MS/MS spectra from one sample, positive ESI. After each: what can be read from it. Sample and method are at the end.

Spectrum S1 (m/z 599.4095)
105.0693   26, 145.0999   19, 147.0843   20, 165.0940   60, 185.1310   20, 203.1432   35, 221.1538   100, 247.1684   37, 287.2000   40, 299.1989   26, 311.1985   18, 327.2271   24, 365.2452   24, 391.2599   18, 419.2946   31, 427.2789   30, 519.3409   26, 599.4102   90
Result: Ion formula probably C40H55O4+. RT = 334 s.
Peak assignments: 105.0693 = C8H9+ | 145.0999 = C11H13+ | 185.1310 = C14H17+ | 203.1432 = C14H19O+ | 221.1538 = C14H21O2+ | 247.1684 = C16H23O2+ | 287.2000 = C19H27O2+ | 299.1989 = C20H27O2+ | 311.1985 = C21H27O2+ | 365.2452 = C25H33O2+ | 391.2599 = C27H35O2+ | 419.2946 = C29H39O2+ | 599.4102 = C40H55O4+ precursor

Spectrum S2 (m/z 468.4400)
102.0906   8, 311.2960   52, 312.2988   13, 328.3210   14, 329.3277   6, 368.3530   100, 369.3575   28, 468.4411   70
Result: Tentatively CCCCCCCCCCCCCCCCCC(=O)OCCN1C(C)(C)CC(O)CC1(C)C or a related isomer (C29H57NO3, [M+H]+). RT = 400 s.
Peak assignments: 102.0906 = C5H12NO+ | 311.2960 = C20H39O2+ | 328.3210 = C20H42NO2+ | 368.3530 = C23H46NO2+ | 468.4411 = C29H58NO3+ precursor
Chance of each structure for C29H57NO3 [M+H]+: CCCCCCCCCCCCCCCCCC(=O)OCCN1C(C)(C)CC(O)CC1(C)C: 63% | not listed: 37%

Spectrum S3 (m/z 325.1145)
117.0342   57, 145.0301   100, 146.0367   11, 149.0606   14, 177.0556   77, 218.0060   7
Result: Candidate ion formulas, none certain: C13H17N4O6+ (89% of fragment height). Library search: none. RT = 215 s

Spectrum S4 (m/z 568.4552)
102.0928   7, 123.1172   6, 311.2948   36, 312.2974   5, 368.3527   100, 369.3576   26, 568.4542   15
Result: C33H62NO6+; most likely C33H61NO6 as [M+H]+. No structure assigned. RT = 407 s.
Peak assignments: 102.0928 = C5H12NO+ | 123.1172 = C9H15+ | 311.2948 = C20H39O2+ | 368.3527 = C23H46NO2+ | 568.4542 = C33H62NO6+ precursor
Chance of each structure for C33H61NO6 [M+H]+: CCCCCCCCCCCCCCCCCC(=O)OCCN1C(C)(C)CC(OC(=O)CCC(=O)O)CC1(C)C (in silico): 21% | not listed: 79%

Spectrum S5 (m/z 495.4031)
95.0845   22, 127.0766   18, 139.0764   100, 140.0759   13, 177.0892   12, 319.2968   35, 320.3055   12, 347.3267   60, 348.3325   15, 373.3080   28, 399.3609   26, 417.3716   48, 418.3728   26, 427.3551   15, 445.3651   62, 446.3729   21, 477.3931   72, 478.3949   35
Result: Precursor loses H2O to 477.3931. Formula: undetermined. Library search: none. RT = 470 s

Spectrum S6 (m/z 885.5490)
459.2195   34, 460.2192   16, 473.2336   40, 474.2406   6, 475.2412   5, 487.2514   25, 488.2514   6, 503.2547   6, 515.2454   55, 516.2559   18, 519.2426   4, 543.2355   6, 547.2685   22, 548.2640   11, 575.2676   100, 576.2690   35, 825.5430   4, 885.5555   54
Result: Ion formula probably C55H73N4O6+. RT = 630 s.
Peak assignments: 519.2426 = C32H31N4O3+ | 547.2685 = C34H35N4O3+ | 575.2676 = C35H35N4O4+ | 885.5555 = C55H73N4O6+ precursor

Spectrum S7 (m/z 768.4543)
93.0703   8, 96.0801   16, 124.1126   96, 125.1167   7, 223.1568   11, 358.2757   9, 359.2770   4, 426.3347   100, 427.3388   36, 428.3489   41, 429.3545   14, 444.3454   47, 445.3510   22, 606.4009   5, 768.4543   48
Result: A weak lead: Hex2Cer 28:6;O2, C40H65NO13, [M+H]+. RT = 210 s.
Peak assignments: 93.0703 = C7H9+ | 96.0801 = C6H10N+ | 124.1126 = C8H14N+ | 358.2757 = C23H36NO2+ | 606.4009 = C34H56NO8+ | 768.4543 = C40H66NO13+ precursor

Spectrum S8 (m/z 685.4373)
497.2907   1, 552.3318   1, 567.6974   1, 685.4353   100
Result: Ion formula C42H63NaO4P+; adduct and structure open. Another ion of the same compound would help confirm this. RT = 564 s

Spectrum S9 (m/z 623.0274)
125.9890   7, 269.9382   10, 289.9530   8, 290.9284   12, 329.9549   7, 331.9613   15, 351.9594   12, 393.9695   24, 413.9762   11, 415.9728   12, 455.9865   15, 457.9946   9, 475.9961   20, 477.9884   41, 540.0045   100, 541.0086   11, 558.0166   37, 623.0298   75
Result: Candidate ion formulas, none certain: C27H15N2O14S+ (100% of fragment height). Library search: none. RT = 295 s

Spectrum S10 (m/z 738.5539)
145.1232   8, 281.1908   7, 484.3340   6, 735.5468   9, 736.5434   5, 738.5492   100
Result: Ion formula C40H77NNaO9+; adduct and structure open. Class: Sphingolipids. Another ion of the same compound would help confirm this. RT = 498 s.
Peak assignments: 145.1232 = C8H17O2+ | 484.3340 = C26H46NO7+

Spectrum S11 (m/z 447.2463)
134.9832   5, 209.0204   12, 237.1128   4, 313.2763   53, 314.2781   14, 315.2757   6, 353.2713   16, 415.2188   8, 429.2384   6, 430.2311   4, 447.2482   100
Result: Tentatively CCCCCCCCCCCCCCCC(=O)OCC(O)COP(=O)(O)OC or a related isomer (C20H41O7P, [M+Na]+). Class: Glycerophospholipids. RT = 348 s.
Peak assignments: 313.2763 = C19H37O3+ | 353.2713 = C19H38NaO4+ (CH3O3P lost) | 415.2188 = C19H37NaO6P+ (CH4O lost) | 429.2384 = C20H39NaO6P+ (H2O lost) | 447.2482 = C20H41NaO7P+ precursor
Chance of each structure for C20H41O7P [M+Na]+: CCCCCCCCCCCCCCCC(=O)OCC(O)COP(=O)(O)OC: 63% | not listed: 37%

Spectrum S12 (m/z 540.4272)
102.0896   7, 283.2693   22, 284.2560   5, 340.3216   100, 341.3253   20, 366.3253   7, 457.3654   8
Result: C31H58NO6+; most likely C31H57NO6 as [M+H]+. No structure assigned. Class: Fatty Acyls. RT = 369 s.
Peak assignments: 284.2560 = C17H34NO2+ | 340.3216 = C21H42NO2+ | 457.3654 = C30H49O3+ (CH9NO3 lost)
Chance of each structure for C31H57NO6 [M+H]+: CCCCCCCCCCCCCCCC(=O)OCCN1C(C)(C)CC(OC(=O)CCC(=O)O)CC1(C)C (in silico): 23% | not listed: 77%

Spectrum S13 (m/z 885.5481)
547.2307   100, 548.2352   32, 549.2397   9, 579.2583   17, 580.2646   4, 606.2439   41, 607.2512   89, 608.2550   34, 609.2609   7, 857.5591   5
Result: C55H73N4O6+; most likely C55H72N4O6 as [M+H]+. No structure assigned. Class: Tetrapyrroles and derivatives. RT = 666 s.
Peak assignments: 579.2583 = C34H35N4O5+ | 607.2512 = C35H35N4O6+ | 857.5591 = C54H73N4O5+ (CO lost)
Chance of each structure for C55H72N4O6 [M+H]+: C=CC1=C(C)C2=NC1=CC1=NC(=C(CC)C1=CO)C=c1[nH]c3c(c1C)C(=O)C(C(=O)OC)C=3C1=NC(=C2)C(C)C1CCC(=O)OCC=C(C)CCCC(C)CCCC(C)CCCC(C)C: 30% | C=CC1=C(C)C2=NC1=CC1=NC(=CC3=NC4=C(C5=NC(=C2)C(C)C5CCC(=O)OCC=C(C)CCCC(C)CCCC(C)CCCC(C)C)C(O)(C(=O)OC)C(=O)C4=C3C)C(CC)=C1C: 7% | C=CC1=C2C=C3N=C(C=c4[nH]c5c(c4C)C(=O)C(C(=O)OC)C=5C4=NC(=CC(=N2)C1=CO)C(C)C4CCC(=O)OCC=C(C)CCCC(C)CCCC(C)CCCC(C)C)C(CC)=C3C: 4% | not listed: 59%

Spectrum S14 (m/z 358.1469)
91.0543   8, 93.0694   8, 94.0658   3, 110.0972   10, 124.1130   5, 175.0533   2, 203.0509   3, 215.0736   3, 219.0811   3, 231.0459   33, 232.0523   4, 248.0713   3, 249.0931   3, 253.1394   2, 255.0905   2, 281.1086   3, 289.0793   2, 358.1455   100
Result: Fragments with one fitting formula: 124.1130 C8H14N+. Candidate ion formulas, none certain: C20H21FNO4+ (93% of fragment height). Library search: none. RT = 183 s

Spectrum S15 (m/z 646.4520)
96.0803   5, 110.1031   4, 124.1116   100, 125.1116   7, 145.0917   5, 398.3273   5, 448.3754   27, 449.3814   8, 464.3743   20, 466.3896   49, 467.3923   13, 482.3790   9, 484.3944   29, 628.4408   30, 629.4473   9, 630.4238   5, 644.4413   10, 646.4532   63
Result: A weak lead: HexCer 28:2;O4, C34H63NO10, [M+H]+. RT = 183 s.
Peak assignments: 96.0803 = C6H10N+ | 124.1116 = C8H14N+ | 398.3273 = C23H44NO4+ | 448.3754 = C28H50NO3+ | 464.3743 = C28H50NO4+ | 466.3896 = C28H52NO4+ | 628.4408 = C34H62NO9+ (H2O lost) | 630.4238 = C33H60NO10+ (CH4 lost) | 646.4532 = C34H64NO10+ precursor

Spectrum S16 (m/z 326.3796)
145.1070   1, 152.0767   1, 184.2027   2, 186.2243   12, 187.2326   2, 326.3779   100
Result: Likely Didecyl-dimethylammonium, CCCCCCCCCC[N+](C)(C)CCCCCCCCCC or a close isomer (C22H48N, [M]+). RT = 364 s.
Peak assignments: 186.2243 = C12H28N+ | 326.3779 = C22H48N+ precursor
Chance of each structure for C22H48N [M]+: Didecyl-dimethylammonium, CCCCCCCCCC[N+](C)(C)CCCCCCCCCC: 44% | not listed: 56%

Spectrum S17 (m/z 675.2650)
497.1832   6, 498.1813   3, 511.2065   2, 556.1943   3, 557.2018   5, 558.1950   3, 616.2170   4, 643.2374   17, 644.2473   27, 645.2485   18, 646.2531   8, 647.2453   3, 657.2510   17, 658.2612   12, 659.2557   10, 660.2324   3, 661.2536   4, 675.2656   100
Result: Precursor loses H2O to 657.2510, CH4O to 643.2374. Candidate ion formulas, none certain: C35H39N4O10+ (96% of fragment height). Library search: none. RT = 258 s

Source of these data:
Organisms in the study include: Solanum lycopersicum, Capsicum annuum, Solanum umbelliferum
MS platform: micrOTOF-Q II
Material: stem
Extract: ethyl acetate:methanol:water 2:2:1
Data set: 3D Nightshades MTQ
